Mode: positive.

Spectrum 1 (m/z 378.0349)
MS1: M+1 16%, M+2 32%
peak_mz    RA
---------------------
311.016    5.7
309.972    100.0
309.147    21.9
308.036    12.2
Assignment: Reads as inorganic or metal-containing ion. This scan alone may not settle the call. Estimated probability 0.78. Observed at 34.3 min. Energy setting: 35.

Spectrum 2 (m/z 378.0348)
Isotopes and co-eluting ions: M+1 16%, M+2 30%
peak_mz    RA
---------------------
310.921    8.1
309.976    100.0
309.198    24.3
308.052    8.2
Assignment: Reads as inorganic or metal-containing ion. Estimated probability 0.80. Observed at 34.3 min. Energy setting: 35.

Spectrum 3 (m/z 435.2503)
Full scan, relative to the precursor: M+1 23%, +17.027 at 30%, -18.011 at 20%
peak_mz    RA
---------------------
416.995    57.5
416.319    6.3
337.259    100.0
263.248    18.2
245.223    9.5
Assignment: Tentative composition C21H40O7P+. This scan alone may not settle the call. Observed at 34.3 min. Energy setting: 35.

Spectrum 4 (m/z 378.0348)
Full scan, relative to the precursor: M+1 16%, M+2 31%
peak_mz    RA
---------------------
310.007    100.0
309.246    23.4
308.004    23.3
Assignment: Reads as inorganic or metal-containing ion. This scan alone may not settle the call. Estimated probability 0.78. Observed at 34.2 min. Energy setting: 35.

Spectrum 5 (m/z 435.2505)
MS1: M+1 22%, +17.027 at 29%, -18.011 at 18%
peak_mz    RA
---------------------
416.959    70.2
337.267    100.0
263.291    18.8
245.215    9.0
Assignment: Tentative composition C21H40O7P+. This scan alone may not settle the call. Much of the strong signal is not assigned to this ion. Observed at 34.3 min. Energy setting: 35.

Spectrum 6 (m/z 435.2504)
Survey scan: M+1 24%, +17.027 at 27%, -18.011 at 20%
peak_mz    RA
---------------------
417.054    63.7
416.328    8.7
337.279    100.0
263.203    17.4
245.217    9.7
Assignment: Tentative composition C21H40O7P+. Much of the strong signal is not assigned to this ion. Observed at 34.3 min. Energy setting: 35.

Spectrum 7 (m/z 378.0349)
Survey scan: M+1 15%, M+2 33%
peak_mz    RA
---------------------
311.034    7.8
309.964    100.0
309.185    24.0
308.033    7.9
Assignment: Reads as inorganic or metal-containing ion. This scan alone may not settle the call. Estimated probability 0.78. Observed at 34.3 min. Energy setting: 35.

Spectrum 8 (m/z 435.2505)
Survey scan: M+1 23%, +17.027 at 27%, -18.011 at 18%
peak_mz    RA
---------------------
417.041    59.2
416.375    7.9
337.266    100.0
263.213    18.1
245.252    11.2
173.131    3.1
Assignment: Tentative composition C21H40O7P+. This scan alone may not settle the call. Much of the strong signal is not assigned to this ion. Observed at 34.2 min. Energy setting: 35.

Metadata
Listed for the study as a whole: Jatropha curcas, blank sample
Instrument: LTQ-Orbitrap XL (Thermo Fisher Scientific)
Sample: organism: Jatropha curcas; isolate: KDRI2022_SE15_JC0004; tissue: fruit; dev stage: stage 4
Project: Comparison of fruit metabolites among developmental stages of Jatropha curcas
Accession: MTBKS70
